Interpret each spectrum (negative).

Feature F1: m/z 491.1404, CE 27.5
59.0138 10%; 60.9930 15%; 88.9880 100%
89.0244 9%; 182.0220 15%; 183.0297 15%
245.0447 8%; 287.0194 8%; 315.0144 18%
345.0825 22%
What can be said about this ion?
Best ion formula, uncertain: C20H27O14-.
Annotated peaks: 59.0138: C2H3O2-; 60.9930: CHO3-; 88.9880: C2HO4-; 89.0244: C3H5O3-; 182.0220: C8H6O5-•; 183.0297: C8H7O5-; 345.0825: C14H17O10-

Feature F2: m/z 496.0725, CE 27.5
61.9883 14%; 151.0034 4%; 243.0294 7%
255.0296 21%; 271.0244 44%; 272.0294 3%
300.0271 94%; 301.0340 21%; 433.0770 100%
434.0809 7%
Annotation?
Not annotated.

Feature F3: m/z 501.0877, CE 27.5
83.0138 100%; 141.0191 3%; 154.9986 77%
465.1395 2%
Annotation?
By mass alone: 83.0138 C4H3O2-. Ranked ion formulas (unconfirmed): C20H21O15-, score 0.76. If right, neutral C20H22O15, [M-H]-.

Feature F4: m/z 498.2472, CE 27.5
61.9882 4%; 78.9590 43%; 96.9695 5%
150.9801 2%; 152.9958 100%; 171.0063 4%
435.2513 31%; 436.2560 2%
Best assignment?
Best ion formula, uncertain: C21H41NO10P-.
Annotated peaks: 78.9590: O3P-; 96.9695: H2O4P-; 152.9958: C3H6O5P-; 171.0063: C3H8O6P-

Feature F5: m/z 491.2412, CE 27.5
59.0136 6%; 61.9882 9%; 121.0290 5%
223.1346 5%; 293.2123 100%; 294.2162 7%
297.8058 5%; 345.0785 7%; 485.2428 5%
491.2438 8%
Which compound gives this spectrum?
By mass alone: 59.0136 C2H3O2-.

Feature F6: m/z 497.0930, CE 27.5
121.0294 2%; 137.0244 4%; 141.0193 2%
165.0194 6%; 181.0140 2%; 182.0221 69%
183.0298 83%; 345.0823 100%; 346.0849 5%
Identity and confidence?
[M-H]- of C21H22O14; a weak lead is COC(=O)c1cc(O)c(O)c(OC2OC(COC(=O)c3cc(O)c(O)c(O)c3)C(O)C(O)C2O)c1 or something close to it.
Annotated peaks: 137.0244: C7H5O3-; 165.0194: C8H5O4-; 182.0221: C8H6O5-•; 183.0298: C8H7O5-; 345.0823: C14H17O10-

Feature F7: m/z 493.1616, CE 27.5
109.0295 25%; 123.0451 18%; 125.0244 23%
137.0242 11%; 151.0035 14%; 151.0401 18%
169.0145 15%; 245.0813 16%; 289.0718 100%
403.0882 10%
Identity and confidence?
Best ion formula, uncertain: C26H25N2O8-.
Annotated peaks: 109.0295: C6H5O2-; 123.0451: C7H7O2-; 125.0244: C6H5O3-; 137.0242: C7H5O3-; 151.0401: C8H7O3-; 169.0145: C7H5O5-; 289.0718: C15H13O6-

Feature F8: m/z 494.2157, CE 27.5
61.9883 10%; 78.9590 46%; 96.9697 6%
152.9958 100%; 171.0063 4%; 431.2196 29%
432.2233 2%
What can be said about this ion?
Best ion formula, uncertain: C21H37NO10P-.
Annotated peaks: 78.9590: O3P-; 96.9697: H2O4P-; 152.9958: C3H6O5P-; 171.0063: C3H8O6P-

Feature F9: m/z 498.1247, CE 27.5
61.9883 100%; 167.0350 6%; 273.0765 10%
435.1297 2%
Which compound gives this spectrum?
Ranked ion formulas (unconfirmed): C21H24NO13-, score 0.90. Assuming C21H24NO13-: main product ions: 273.0765 C15H13O5-, 167.0350 C8H7O4-.

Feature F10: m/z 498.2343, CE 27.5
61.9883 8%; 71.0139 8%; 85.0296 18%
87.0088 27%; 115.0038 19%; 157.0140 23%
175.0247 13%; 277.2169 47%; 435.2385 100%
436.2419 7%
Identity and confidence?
Best ion formula, uncertain: C24H36NO10-.
Annotated peaks: 71.0139: C3H3O2-; 85.0296: C4H5O2-; 87.0088: C3H3O3-; 115.0038: C4H3O4-; 157.0140: C6H5O5-; 175.0247: C6H7O6-; 277.2169: C18H29O2-

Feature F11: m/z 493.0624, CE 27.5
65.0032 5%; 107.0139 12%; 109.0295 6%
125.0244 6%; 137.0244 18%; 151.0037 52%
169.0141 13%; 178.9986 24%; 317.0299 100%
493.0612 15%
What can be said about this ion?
[M-H]- of C21H18O14; a weak lead is Myricetin 3-glucuronide, O=C(O)C1OC(Oc2c(-c3cc(O)c(O)c(O)c3)oc3cc(O)cc(O)c3c2=O)C(O)C(O)C1O or something close to it.
Annotated peaks: 65.0032: C4HO-; 109.0295: C6H5O2-; 125.0244: C6H5O3-; 137.0244: C7H5O3-; 169.0141: C7H5O5-; 317.0299: C15H9O8-; 493.0612: C21H17O14- (precursor)
Candidates for C21H18O14 [M-H]-, with the chance of each: Myricetin 3-glucuronide, O=C(O)C1OC(Oc2c(-c3cc(O)c(O)c(O)c3)oc3cc(O)cc(O)c3c2=O)C(O)C(O)C1O, p=11%; none of these, p=89%

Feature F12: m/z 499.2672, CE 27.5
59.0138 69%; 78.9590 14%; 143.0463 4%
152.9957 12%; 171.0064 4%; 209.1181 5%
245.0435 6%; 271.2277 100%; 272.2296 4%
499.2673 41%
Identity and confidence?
A weak lead: LPG 16:0;O, C22H45O10P, [M-H]-.
Annotated peaks: 59.0138: C2H3O2-; 78.9590: O3P-; 152.9957: C3H6O5P-; 209.1181: C12H17O3-; 245.0435: C6H14O8P-; 271.2277: C16H31O3-; 499.2673: C22H44O10P- (precursor)

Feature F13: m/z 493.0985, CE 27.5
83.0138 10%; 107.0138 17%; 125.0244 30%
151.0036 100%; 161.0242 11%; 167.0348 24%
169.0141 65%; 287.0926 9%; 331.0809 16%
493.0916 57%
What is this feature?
By mass alone: 125.0244 C6H5O3-, 83.0138 C4H3O2-.

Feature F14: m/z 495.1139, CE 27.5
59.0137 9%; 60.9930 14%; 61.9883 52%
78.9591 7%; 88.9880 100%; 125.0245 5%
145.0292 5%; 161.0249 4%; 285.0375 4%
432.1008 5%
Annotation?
Best ion formula, uncertain: C22H23O13-.
Annotated peaks: 59.0137: C2H3O2-; 60.9930: CHO3-; 88.9880: C2HO4-; 125.0245: C6H5O3-; 145.0292: C9H5O2-; 161.0249: C9H5O3-

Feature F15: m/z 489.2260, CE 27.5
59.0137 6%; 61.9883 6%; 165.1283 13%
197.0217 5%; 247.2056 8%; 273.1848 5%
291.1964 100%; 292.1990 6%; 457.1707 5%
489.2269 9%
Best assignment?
Likely formula C24H38O8 ([M+Cl]-, ion C24H38ClO8-).
Annotated peaks: 59.0137: C2H3O2-; 165.1283: C11H17O-; 197.0217: C6H10ClO5-; 291.1964: C18H27O3-; 489.2269: C24H38ClO8- (precursor)

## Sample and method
Organism listed for the study: Pleuropterus multiflorus
Acquired on: Q Exactive
Title: Reference metabolome of Pleuropterus multiflorus, several tissues, redundant spectra removed
